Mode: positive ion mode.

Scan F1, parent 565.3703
VS >50%: 565.368 [precursor]. S 15-50%: 339.251 [C18H36NaO4+]; 340.254. M 4-15%: 59.049 [C3H7O+]; 67.055 [C5H7+]; 70.026; 81.070 [C6H9+]; 83.086 [C6H11+]; 109.101 [C8H13+]; 184.792; 539.910.
Interpretation: C30H54NaO8+; most likely C30H54O8 as [M+Na]+. No structure assigned. Another ion of the same compound would help confirm this. RT = 8.4 min

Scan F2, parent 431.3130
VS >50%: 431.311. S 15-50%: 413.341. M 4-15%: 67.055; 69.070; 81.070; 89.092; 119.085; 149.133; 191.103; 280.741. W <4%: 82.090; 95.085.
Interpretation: Best ion formula, uncertain: C25H44NaO4+. Another ion of the same compound would help confirm this. RT = 8.6 min

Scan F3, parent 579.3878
VS >50%: 579.387 [precursor]. S 15-50%: 81.070 [C6H9+]. M 4-15%: 67.055 [C5H7+]; 69.070 [C5H9+]; 83.086 [C6H11+]; 95.086 [C7H11+]; 97.101 [C7H13+]; 107.086 [C8H11+]; 109.101 [C8H13+]; 123.117 [C9H15+]; 147.116 [C11H15+]; 148.120. W <4%: 57.070 [C4H9+]; 129.054 [C6H9O3+].
Interpretation: Best ion formula, uncertain: C31H56NaO8+. A better scan would help confirm this. RT = 8.5 min

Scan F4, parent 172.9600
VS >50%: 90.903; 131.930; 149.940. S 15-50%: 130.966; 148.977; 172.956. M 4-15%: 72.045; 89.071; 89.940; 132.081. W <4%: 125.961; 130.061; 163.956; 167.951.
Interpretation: Reads as inorganic or metal-containing ion. RT = 8.4 min

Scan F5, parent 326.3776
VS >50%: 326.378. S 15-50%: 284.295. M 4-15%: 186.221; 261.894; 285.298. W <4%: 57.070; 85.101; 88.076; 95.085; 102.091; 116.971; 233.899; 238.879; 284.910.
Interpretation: Best ion formula, uncertain: C22H48N+. A better scan would help confirm this. RT = 8.4 min

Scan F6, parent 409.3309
VS >50%: 57.070 [C4H9+]; 71.086 [C5H11+]; 85.101 [C6H13+]. S 15-50%: 95.085 [C7H11+]; 151.075 [C9H11O2+]; 163.075 [C10H11O2+]; 165.091 [C10H13O2+]; 177.091 [C11H13O2+]; 191.106 [C12H15O2+]. M 4-15%: 81.070 [C6H9+]; 83.086 [C6H11+]; 97.101 [C7H13+]; 179.107 [C11H15O2+]; 205.123 [C13H17O2+].
Interpretation: Best ion formula, uncertain: C25H45O4+. A better scan would help confirm this. RT = 8.5 min

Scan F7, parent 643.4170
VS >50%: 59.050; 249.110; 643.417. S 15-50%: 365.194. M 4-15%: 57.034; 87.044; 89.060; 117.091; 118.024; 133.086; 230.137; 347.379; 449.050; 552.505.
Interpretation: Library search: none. Candidate ion formulas, none certain: C36H60NaO8+, score 0.71. If right, neutral C36H60O8, [M+Na]+. Under C36H60NaO8+: peaks explained: 365.194 C18H30NaO6+, 249.110 C12H18NaO4+, 117.091 C6H13O2+, 87.044 C4H7O2+, 59.050 C3H7O+, 57.034 C3H5O+. RT = 8.6 min

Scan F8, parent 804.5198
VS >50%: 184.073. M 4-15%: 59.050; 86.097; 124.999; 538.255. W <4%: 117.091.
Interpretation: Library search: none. No formula scored well. Low-mass fragments fit 86.097 C5H12N+, 59.050 C3H7O+. RT = 8.5 min

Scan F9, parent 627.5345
VS >50%: 57.070 [C4H9+]; 67.055 [C5H7+]; 71.086 [C5H11+]; 81.070 [C6H9+]; 91.054 [C7H7+]; 95.085 [C7H11+]; 341.305 [C21H41O3+]. S 15-50%: 59.050 [C3H7O+]; 69.070 [C5H9+]; 79.054 [C6H7+]; 85.101 [C6H13+]; 93.070 [C7H9+]; 105.070 [C8H9+]; 133.101 [C10H13+].
Interpretation: Best ion formula, uncertain: C41H71O4+. RT = 8.5 min

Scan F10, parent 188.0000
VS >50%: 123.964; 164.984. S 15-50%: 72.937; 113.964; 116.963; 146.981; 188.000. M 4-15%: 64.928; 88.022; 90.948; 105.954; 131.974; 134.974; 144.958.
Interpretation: Reads as inorganic or metal-containing ion. RT = 8.5 min

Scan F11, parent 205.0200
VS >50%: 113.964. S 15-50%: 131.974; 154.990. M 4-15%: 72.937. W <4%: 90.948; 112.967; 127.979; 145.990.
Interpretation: Reads as inorganic or metal-containing ion. RT = 8.6 min

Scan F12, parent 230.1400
VS >50%: 230.141 [precursor]. S 15-50%: 148.087 [C8H10N3+]; 189.114 [C10H13N4+]. M 4-15%: 149.082 [C7H9N4+]; 165.988; 211.127; 212.129. W <4%: 58.074; 73.919; 80.026; 138.915.
Interpretation: Composition C12H16N5+; not identified further. A better scan would help confirm this. RT = 8.5 min

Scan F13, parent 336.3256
VS >50%: 69.070 [C5H9+]; 81.070 [C6H9+]; 83.086 [C6H11+]; 95.086 [C7H11+]; 97.101 [C7H13+]; 109.101 [C8H13+]; 319.299 [C22H39O+]. S 15-50%: 57.070 [C4H9+]; 67.055 [C5H7+]; 121.101 [C9H13+]; 123.117 [C9H15+]; 135.117 [C10H15+]; 301.289 [C22H37+]; 336.326 [precursor].
Interpretation: Tentatively the lipid FA 22:2 amide (C22H41NO, [M+H]+). RT = 8.6 min

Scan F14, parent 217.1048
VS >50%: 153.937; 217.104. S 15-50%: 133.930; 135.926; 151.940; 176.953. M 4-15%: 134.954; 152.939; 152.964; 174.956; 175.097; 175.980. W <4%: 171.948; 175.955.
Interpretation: Reads as inorganic or metal-containing ion. A better scan would help confirm this. RT = 8.5 min

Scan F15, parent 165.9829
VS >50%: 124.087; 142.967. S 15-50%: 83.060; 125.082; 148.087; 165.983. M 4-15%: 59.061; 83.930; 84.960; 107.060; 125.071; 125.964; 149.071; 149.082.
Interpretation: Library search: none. No formula scored well. RT = 8.5 min

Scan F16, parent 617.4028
VS >50%: 59.050 [C3H7O+]; 183.064 [C7H12NaO4+]; 337.236 [C20H33O4+]; 338.238. S 15-50%: 95.086 [C7H11+]; 109.101 [C8H13+]; 337.164 [C18H25O6+]; 339.245; 457.328 [C27H46NaO4+]. M 4-15%: 80.948; 117.091 [C6H13O2+]; 180.101; 300.804; 518.698.
Interpretation: Best ion formula, uncertain: C34H58NaO8+. Another ion of the same compound would help confirm this. RT = 8.6 min

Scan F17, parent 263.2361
VS >50%: 81.070 [C6H9+]; 95.085 [C7H11+]; 263.236 [precursor]. S 15-50%: 57.071 [C4H9+]; 67.055 [C5H7+]; 69.070 [C5H9+]; 71.086 [C5H11+]; 83.086 [C6H11+]; 109.101 [C8H13+]; 121.101 [C9H13+]; 133.101 [C10H13+]; 135.117 [C10H15+]; 161.133 [C12H17+]; 245.226 [C18H29+].
Interpretation: Composition C18H31O+; not identified further. Likely class: Fatty Acyls. RT = 8.5 min

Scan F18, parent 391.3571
VS >50%: 67.055 [C5H7+]; 81.070 [C6H9+]; 95.085 [C7H11+]; 109.101 [C8H13+]; 391.357 [precursor]. S 15-50%: 57.070 [C4H9+]; 69.070 [C5H9+]; 83.086 [C6H11+]; 97.101 [C7H13+]; 123.116 [C9H15+]; 135.117 [C10H15+]; 149.023. M 4-15%: 137.132 [C10H17+]; 151.148 [C11H19+].
Interpretation: C26H47O2+; most likely C26H46O2 as [M+H]+. No structure assigned. Likely class: Fatty Acyls. RT = 8.6 min

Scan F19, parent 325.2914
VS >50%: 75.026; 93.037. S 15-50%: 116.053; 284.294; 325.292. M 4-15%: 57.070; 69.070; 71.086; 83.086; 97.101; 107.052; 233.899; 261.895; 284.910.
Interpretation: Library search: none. No formula scored well. Low-mass fragments fit 97.101 C7H13+, 71.086 C5H11+, 69.070 C5H9+, 57.070 C4H9+. RT = 8.6 min

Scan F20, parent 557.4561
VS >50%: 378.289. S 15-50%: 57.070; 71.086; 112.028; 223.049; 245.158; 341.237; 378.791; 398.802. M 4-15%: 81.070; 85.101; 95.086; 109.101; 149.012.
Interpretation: Composition C36H61O4+; not identified further. A better scan would help confirm this. Some main peaks are unassigned, so the spectrum may be mixed. RT = 8.4 min

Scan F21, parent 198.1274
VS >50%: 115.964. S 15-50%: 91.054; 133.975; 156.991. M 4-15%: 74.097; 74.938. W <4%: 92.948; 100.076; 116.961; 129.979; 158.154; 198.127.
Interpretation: Composition C14H16N+; not identified further. Some main peaks are unassigned, so the spectrum may be mixed. RT = 8.5 min

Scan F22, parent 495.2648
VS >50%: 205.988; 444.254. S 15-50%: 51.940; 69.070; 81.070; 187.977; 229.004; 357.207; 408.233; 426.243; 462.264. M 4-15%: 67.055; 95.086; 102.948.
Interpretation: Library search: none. No formula scored well. Low-mass fragments fit 95.086 C7H11+, 81.070 C6H9+, 69.070 C5H9+, 67.055 C5H7+. RT = 8.5 min

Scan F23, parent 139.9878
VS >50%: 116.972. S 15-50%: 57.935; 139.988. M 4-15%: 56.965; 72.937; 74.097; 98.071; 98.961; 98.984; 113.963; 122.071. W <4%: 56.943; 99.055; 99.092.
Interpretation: Reads as nickel adduct ion (NiC4H6N2+). RT = 8.6 min

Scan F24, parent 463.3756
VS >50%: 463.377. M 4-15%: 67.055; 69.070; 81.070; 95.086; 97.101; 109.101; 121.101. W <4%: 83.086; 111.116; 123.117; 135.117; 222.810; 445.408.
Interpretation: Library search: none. Candidate ion formulas, none certain: C27H52NaO4+, score 0.13. Low-mass fragments fit 135.117 C10H15+, 123.117 C9H15+, 121.101 C9H13+, 111.116 C8H15+, 109.101 C8H13+, 97.101 C7H13+, 95.086 C7H11+, 83.086 C6H11+, 81.070 C6H9+, 69.070 C5H9+, 67.055 C5H7+. RT = 8.4 min

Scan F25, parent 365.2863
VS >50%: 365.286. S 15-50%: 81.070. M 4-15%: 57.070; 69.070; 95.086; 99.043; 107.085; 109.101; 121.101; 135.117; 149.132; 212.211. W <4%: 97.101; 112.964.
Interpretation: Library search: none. No formula scored well. Low-mass fragments fit 149.132 C11H17+, 135.117 C10H15+, 121.101 C9H13+, 109.101 C8H13+, 107.085 C8H11+, 97.101 C7H13+, 95.086 C7H11+, 81.070 C6H9+, 69.070 C5H9+, 57.070 C4H9+. RT = 8.4 min

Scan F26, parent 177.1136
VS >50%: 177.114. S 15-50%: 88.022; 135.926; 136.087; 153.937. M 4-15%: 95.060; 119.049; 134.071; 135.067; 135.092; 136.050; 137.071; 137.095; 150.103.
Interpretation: Best ion formula, uncertain: C9H13N4+. A better scan would help confirm this. RT = 8.6 min

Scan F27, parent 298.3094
VS >50%: 256.263 [C16H34NO+]; 298.310 [precursor]. S 15-50%: 257.267. M 4-15%: 55.055 [C4H7+]; 57.070 [C4H9+]; 69.070 [C5H9+]; 70.065 [C4H8N+]; 83.086 [C6H11+]; 84.081 [C5H10N+]; 97.101 [C7H13+]; 102.092 [C5H12NO+]. W <4%: 71.086 [C5H11+]; 81.070 [C6H9+]; 85.101 [C6H13+].
Interpretation: C19H40NO+; most likely C19H39NO as [M+H]+. No structure assigned. RT = 8.6 min

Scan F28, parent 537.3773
VS >50%: 537.375 [precursor]. S 15-50%: 225.110 [C10H18NaO4+]; 282.279; 335.256 [C19H36NaO3+]. M 4-15%: 78.049; 81.070 [C6H9+]; 142.938. W <4%: 51.962.
Interpretation: Best ion formula, uncertain: C29H54NaO7+. RT = 8.4 min

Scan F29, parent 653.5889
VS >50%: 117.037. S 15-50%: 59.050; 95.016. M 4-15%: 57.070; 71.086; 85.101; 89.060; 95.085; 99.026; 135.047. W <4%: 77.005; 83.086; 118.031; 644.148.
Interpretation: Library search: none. Candidate ion formulas, none certain: C41H81O3S+, score 0.35. Low-mass fragments fit 85.101 C6H13+, 59.050 C3H7O+. RT = 8.5 min

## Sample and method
Source: Mus musculus
Acquired on: Q Exactive
Study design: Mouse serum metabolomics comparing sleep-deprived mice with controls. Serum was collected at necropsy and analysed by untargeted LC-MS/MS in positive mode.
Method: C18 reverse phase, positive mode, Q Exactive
Health: healthy
Strain: C57BL/6N
Material: serum
Extract: methanol-water (4:1)
Treatment: control (no sleep deprivation)
Dataset: ONR Primary - plasma
Tags: sleep, GNPS, plasma, metabolomics
